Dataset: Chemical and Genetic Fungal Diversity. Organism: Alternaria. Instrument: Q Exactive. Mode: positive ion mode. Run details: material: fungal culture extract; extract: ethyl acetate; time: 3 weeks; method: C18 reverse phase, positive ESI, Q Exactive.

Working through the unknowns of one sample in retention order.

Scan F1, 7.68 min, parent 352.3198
strong (>30%): 67.0542 [C5H7+] 81.0697 [C6H9+] 95.0853 [C7H11+] 109.1010 [C8H13+] 121.1009 123.1165 [C9H15+] 335.2953 352.3201 [C22H42NO2+ precursor]
medium (5-30%): 57.0700 [C4H9+] 69.0698 [C5H9+] 71.0854 [C5H11+] 83.0853 [C6H11+] 93.0697 [C7H9+] 97.1010 [C7H13+] 105.0697 [C8H9+] 107.0853 [C8H11+] 119.0853 [C9H11+] 133.1009 135.1166 [C10H15+] 137.1324 [C10H17+] 141.1270 [C9H17O+] 147.1165 [C11H15+] 149.1321 [C11H17+] 161.1321 [C12H17+ loss of C10H25NO2] 173.1320 [C13H17+ loss of C9H25NO2] 306.2782 [C20H36NO+ loss of C2H6O] 317.2835 [C22H37O+ loss of H2O + NH3] 336.2972
Interpretation: A weak lead: FA 22:3, C22H38O2, [M+NH4]+.

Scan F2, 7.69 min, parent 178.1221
strong (>30%): 119.0489 [C8H7O+ loss of C3H9N] 178.1222 [C11H16NO+ precursor]
medium (5-30%): 58.0653 [C3H8N+ loss of C8H8O] 91.0540 [C7H7+ loss of C4H9NO] 160.0754
weak (<5%): 81.0698 [C6H9+ loss of C5H7NO] 88.0213 93.0697 [C7H9+ loss of C4H7NO] 95.0854 [C7H11+ loss of C4H5NO] 105.0698 [C8H9+ loss of C3H7NO] 107.0852 [C8H11+ loss of C3H5NO] 119.0855 [C9H11+ loss of C2H5NO] 120.0439 [C7H6NO+ loss of C4H10] 120.0522 121.1011 132.0807 [C9H10N+ loss of C2H6O] 133.0645 [C9H9O+ loss of C2H7N] 133.1008 136.0753 [C8H10NO+ loss of C3H6] 137.0594 137.0959 [C9H13O+ loss of C2H3N] 138.0548 150.0910 [C9H12NO+ loss of C2H4] 151.0756 155.9745 160.0390 161.0592 161.1320
Interpretation: Ion C11H16NO+, likely [M]+ of C11H16NO; structure open.
Ranked candidates for C11H16NO [M]+: (2-formylphenyl)methyl-trimethylazanium, C[N+](C)(C)Cc1ccccc1C=O: 0.09; (3-formylphenyl)methyl-trimethylazanium, C[N+](C)(C)Cc1cccc(C=O)c1: 0.05; trimethyl(phenacyl)azanium, C[N+](C)(C)CC(=O)c1ccccc1: 0.03; not listed: 0.83

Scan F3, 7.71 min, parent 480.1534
strong (>30%): 354.0618 [C18H16ClNaO4+•] 355.0688 [C18H17ClNaO4+ loss of C7H11NO] 439.1269 [C23H25ClNaO5+ loss of C2H3N]
medium (5-30%): 356.0728 440.1302
weak (<5%): 396.0960 [C20H20ClNNaO4+ loss of C5H8O]
Interpretation: Ion formula probably C25H28ClNNaO5+. Another ion of the same compound would help confirm this.

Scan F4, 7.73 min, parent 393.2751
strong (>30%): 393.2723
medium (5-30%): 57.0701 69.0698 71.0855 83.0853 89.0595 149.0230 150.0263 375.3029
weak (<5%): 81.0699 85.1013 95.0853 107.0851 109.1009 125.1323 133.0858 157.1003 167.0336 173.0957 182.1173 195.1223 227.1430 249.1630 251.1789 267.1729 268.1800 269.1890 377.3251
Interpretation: By mass alone: 157.1003 C12H13+, 125.1323 C9H17+, 109.1009 C8H13+, 107.0851 C8H11+, 95.0853 C7H11+, 89.0595 C4H9O2+, 85.1013 C6H13+, 83.0853 C6H11+, 81.0699 C6H9+, 71.0855 C5H11+, 69.0698 C5H9+, 57.0701 C4H9+. Commonly read as 89.0595 (polyethylene glycol unit), though other structures fit.

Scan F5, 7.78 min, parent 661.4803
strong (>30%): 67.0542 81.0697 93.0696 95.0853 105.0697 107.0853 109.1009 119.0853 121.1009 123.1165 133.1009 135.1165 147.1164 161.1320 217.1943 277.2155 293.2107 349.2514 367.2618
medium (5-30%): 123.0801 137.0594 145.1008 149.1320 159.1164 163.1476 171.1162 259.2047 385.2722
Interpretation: Ranked ion formulas (unconfirmed): C43H65O5+, score 0.70. Top candidate: [M+H]+ of C43H64O5. Under C43H65O5+: main product ions: 385.2722 C25H37O3+, 367.2618 C25H35O2+, 349.2514 C25H33O+, 293.2107 C18H29O3+, 277.2155 C18H29O2+, 259.2047 C18H27O+, 217.1943 C16H25+, 171.1162 C13H15+, 163.1476 C12H19+, 161.1320 C12H17+, 159.1164 C12H15+, 149.1320 C11H17+, 147.1164 C11H15+, 145.1008 C11H13+, 137.0594 C8H9O2+, 135.1165 C10H15+, 123.1165 C9H15+, 123.0801 C8H11O+, 119.0853 C9H11+, 109.1009 C8H13+, 107.0853 C8H11+, 105.0697 C8H9+, 95.0853 C7H11+, 93.0696 C7H9+, 81.0697 C6H9+, 67.0542 C5H7+.

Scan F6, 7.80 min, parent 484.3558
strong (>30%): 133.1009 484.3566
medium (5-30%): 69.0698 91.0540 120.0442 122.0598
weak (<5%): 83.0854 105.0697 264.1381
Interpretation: Ranked ion formulas (unconfirmed): C34H46NO+, score 0.85. Top candidate: [M+H]+ of C34H45NO. Under C34H46NO+: assigned ions: 264.1381 C18H18NO+, 122.0598 C7H8NO+, 120.0442 C7H6NO+, 105.0697 C8H9+, 91.0540 C7H7+, 83.0854 C6H11+, 69.0698 C5H9+.

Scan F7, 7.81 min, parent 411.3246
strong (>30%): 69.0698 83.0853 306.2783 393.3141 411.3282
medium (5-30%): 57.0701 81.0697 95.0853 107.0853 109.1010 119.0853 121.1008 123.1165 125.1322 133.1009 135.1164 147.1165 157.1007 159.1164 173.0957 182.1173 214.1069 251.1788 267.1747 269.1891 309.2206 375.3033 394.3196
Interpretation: Neutral losses: H2O to 393.3141, 2 H2O to 375.3033. By mass alone: 159.1164 C12H15+, 157.1007 C12H13+, 147.1165 C11H15+, 135.1164 C10H15+, 125.1322 C9H17+, 123.1165 C9H15+, 119.0853 C9H11+, 109.1010 C8H13+, 107.0853 C8H11+, 95.0853 C7H11+, 83.0853 C6H11+, 81.0697 C6H9+, 69.0698 C5H9+, 57.0701 C4H9+.

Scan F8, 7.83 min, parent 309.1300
strong (>30%): 309.1301 [C14H22NaO6+ precursor]
medium (5-30%): 277.2155
weak (<5%): 55.0546 [C4H7+] 57.0701 [C4H9+] 59.0493 [C3H7O+] 67.0542 [C5H7+] 69.0698 [C5H9+] 79.0540 [C6H7+] 81.0698 [C6H9+] 83.0855 [C6H11+] 93.0696 [C7H9+] 95.0489 [C6H7O+] 95.0854 [C7H11+] 99.0803 [C6H11O+] 105.0699 [C8H9+] 107.0854 [C8H11+] 109.0648 [C7H9O+] 109.1009 [C8H13+] 119.0854 [C9H11+ loss of C5H11NaO6] 121.1013 133.1009 135.1167 [C10H15+ loss of C4H7NaO6] 147.1170 [C11H15+ loss of C3H7NaO6] 151.1112 [C10H15O+ loss of C4H7NaO5] 161.1324 [C12H17+ loss of C2H5NaO6] 193.1220 [C12H17O2+ loss of C2H5NaO4] 217.1952 291.1960
Interpretation: Ion C14H22NaO6+, likely [M+Na]+ of C14H22O6; structure open.

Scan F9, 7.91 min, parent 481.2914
strong (>30%): 355.2233 [C21H32NaO3+ loss of C7H10O2] 481.2920 [C28H42NaO5+ precursor]
weak (<5%): 329.2441 [C20H34NaO2+ loss of C8H8O3] 356.2266 396.2496
Interpretation: Ion C28H42NaO5+, likely [M+Na]+ of C28H42O5; structure open.
Ranked candidates for C28H42O5 [M+Na]+: Chaxine B, CC(C)C(C)C=CC(C)C1CCC2C(=CC(=O)OC3(C)CCC(O)CC3=O)C(=O)CCC21C: 0.30; CC(C)C(C)C=CC(C)C1CCC2C(=CC(=O)OC3CCC(C)(O)C(=O)C3)C(=O)CCC21C: 0.05; not listed: 0.65

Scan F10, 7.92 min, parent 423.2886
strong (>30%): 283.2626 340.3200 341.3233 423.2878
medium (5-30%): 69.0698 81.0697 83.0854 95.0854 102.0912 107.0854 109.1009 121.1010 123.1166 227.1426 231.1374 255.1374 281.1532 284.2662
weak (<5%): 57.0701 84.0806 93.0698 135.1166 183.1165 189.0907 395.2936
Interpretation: Ion formula C28H39O3+; adduct and structure open. This scan alone may not settle the call. Much of the strong signal is not assigned to this ion.

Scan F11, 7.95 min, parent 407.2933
strong (>30%): 71.0491 [C4H7O+] 173.0957 [C12H13O+] 267.1737 [C19H23O+ loss of C9H16O] 407.2934 [C28H39O2+ precursor]
medium (5-30%): 69.0698 [C5H9+] 81.0697 [C6H9+] 83.0853 [C6H11+] 95.0853 [C7H11+] 123.1165 [C9H15+] 154.0495 171.0801 [C12H11O+] 199.1112 [C14H15O+] 210.1122 223.1473 [C17H19+ loss of C11H20O2] 268.1771 389.2827 [C28H37O+ loss of H2O]
weak (<5%): 107.0854 [C8H11+] 211.1114 [C15H15O+ loss of C13H24O] 225.1269 [C16H17O+ loss of C12H22O] 239.1424 [C17H19O+ loss of C11H20O] 263.1424 [C19H19O+ loss of C9H20O] 366.2303
Interpretation: Ion formula C28H39O2+; adduct and structure open. This scan alone may not settle the call.

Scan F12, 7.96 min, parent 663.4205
strong (>30%): 335.2184 [C18H32NaO4+] 523.3746 [C32H52NaO4+ loss of C7H8O3] 663.4208 [C39H60NaO7+ precursor]
medium (5-30%): 81.0697 [C6H9+] 163.0362 [C7H8NaO3+] 351.1922 [C21H28NaO3+] 495.2648 524.3782
weak (<5%): 95.0853 [C7H11+] 105.0698 [C8H9+] 107.0853 [C8H11+] 109.1010 [C8H13+] 119.0852 [C9H11+] 121.1008 133.1010 147.1165 [C11H15+] 317.2078 [C18H30NaO3+] 336.2216 383.1399 439.2015 551.3273 607.3892
Interpretation: Ion formula probably C39H60NaO7+. Another ion of the same compound would help confirm this.

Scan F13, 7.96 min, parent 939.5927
strong (>30%): 481.2910 [C28H42NaO5+]
medium (5-30%): 355.2232 [C21H32NaO3+] 482.2942
Interpretation: Tentatively Chaxine B, CC(C)C(C)C=CC(C)C1CCC2C(=CC(=O)OC3(C)CCC(O)CC3=O)C(=O)CCC21C or a related isomer (C28H42O5, [2M+Na]+). Another ion of the same compound would help confirm this.

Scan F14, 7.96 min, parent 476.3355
strong (>30%): 69.0698 [C5H9+] 315.2310 [C21H31O2+ loss of C7H15NO3]
medium (5-30%): 57.0702 [C4H9+] 81.0698 [C6H9+] 83.0854 [C6H11+] 87.0439 [C4H7O2+] 93.0697 [C7H9+] 95.0853 [C7H11+] 107.0854 [C8H11+] 109.1010 [C8H13+] 123.1164 [C9H15+] 125.1322 [C9H17+] 135.0801 [C9H11O+] 135.1165 [C10H15+] 145.1012 [C11H13+] 147.1165 [C11H15+] 149.1322 [C11H17+] 163.1475 [C12H19+] 173.1322 [C13H17+] 191.1060 [C12H15O2+] 219.2098 [C16H27+] 231.1374 [C15H19O2+] 245.1521 279.0620 316.2351 333.2419 [C21H33O3+ loss of C7H13NO2] 334.0911 335.0858
Interpretation: Tentatively Chaxine B, CC(C)C(C)C=CC(C)C1CCC2C(=CC(=O)OC3(C)CCC(O)CC3=O)C(=O)CCC21C or a related isomer (C28H42O5, [M+NH4]+). Likely class: Prenol lipids.
Ranked candidates for C28H42O5 [M+NH4]+: Chaxine B, CC(C)C(C)C=CC(C)C1CCC2C(=CC(=O)OC3(C)CCC(O)CC3=O)C(=O)CCC21C: 0.41; CC(C)C(C)C=CC(C)C1CCC2C(=CC(=O)OC3CCC(C)(O)C(=O)C3)C(=O)CCC21C: 0.06; not listed: 0.53

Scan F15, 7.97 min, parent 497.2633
strong (>30%): 497.2657 [C28H42KO5+ precursor]
medium (5-30%): 89.0595 133.0857 283.1743
weak (<5%): 57.0699 [C4H9+] 69.0698 [C5H9+] 81.0695 [C6H9+] 95.0851 [C7H11+] 109.1005 [C8H13+] 130.0857 177.1117 184.0724 185.0801 [C9H13O4+] 236.1491 284.1767 448.1662 456.1660 465.2582 474.1790
Interpretation: Ion formula probably C28H42KO5+. Another ion of the same compound would help confirm this.

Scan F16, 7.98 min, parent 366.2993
strong (>30%): 306.2784 [C20H36NO+ loss of C2H4O2]
medium (5-30%): 62.0602 [C2H8NO+] 86.0598 [C4H8NO+] 87.0439 [C4H7O2+] 104.0704 [C4H10NO2+] 307.2824 324.2886 [C20H38NO2+ loss of C2H2O]
weak (<5%): 81.0697 [C6H9+] 95.0853 [C7H11+]
Interpretation: Ion C22H40NO3+, likely [M+H]+ of C22H39NO3; structure open.
Ranked candidates for C22H39NO3 [M+H]+: CCCCCC=CCC=CCCCCCCCC(=O)NCCOC(C)=O (in silico): 0.22; not listed: 0.78

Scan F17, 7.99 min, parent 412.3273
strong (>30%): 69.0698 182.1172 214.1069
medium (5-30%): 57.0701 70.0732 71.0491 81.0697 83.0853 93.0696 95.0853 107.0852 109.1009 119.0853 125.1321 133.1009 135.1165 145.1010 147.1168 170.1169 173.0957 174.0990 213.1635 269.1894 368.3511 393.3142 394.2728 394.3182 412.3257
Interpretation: Ion formula probably C28H43O2+. The selected precursor is its M+1 isotope peak.

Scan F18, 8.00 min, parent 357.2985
strong (>30%): 69.0698 [C5H9+] 81.0697 [C6H9+] 83.0853 [C6H11+] 95.0853 [C7H11+] 109.1010 [C8H13+] 121.1009 135.1165 [C10H15+] 247.2415 [C18H31+ loss of C3H10O4] 265.2521 [C18H33O+ loss of C3H8O3] 315.2310 316.2343 339.2880 [C21H39O3+ loss of H2O]
medium (5-30%): 55.0544 [C4H7+] 57.0700 [C4H9+] 67.0542 [C5H7+] 71.0854 [C5H11+] 79.0540 [C6H7+] 85.1009 [C6H13+] 93.0697 [C7H9+] 97.0646 [C6H9O+] 97.1010 [C7H13+] 107.0853 [C8H11+] 111.1166 [C8H15+] 123.1165 [C9H15+] 137.1322 [C10H17+] 149.1322 [C11H17+] 151.1477 [C11H19+] 163.1477 [C12H19+ loss of C9H22O4]
Interpretation: Ion formula C21H41O4+; adduct and structure open.

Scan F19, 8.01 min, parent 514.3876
strong (>30%): 134.0445 [C4H8NO4+] 369.3544
medium (5-30%): 69.0698 [C5H9+] 73.0283 [C3H5O2+] 74.0235 [C2H4NO2+] 81.0697 [C6H9+] 83.0853 [C6H11+] 88.0391 [C3H6NO2+] 95.0853 [C7H11+] 102.0911 [C5H12NO+] 107.0852 [C8H11+] 109.1010 [C8H13+] 116.0340 [C4H6NO3+] 121.1008 123.1165 [C9H15+] 135.1166 [C10H15+] 147.1164 [C11H15+] 149.1321 [C11H17+] 161.1321 [C12H17+] 163.1477 [C12H19+] 175.1478 [C13H19+] 215.1791 [C16H23+] 297.2566 [C22H33+] 311.2948 [C20H39O2+] 312.2971 368.3510 [C23H46NO2+ loss of C9H6O2] 370.3580 381.3506 [C28H45+ loss of C4H7NO4]
Interpretation: Ion C32H52NO4+, likely [M+H]+ of C32H51NO4; structure open.
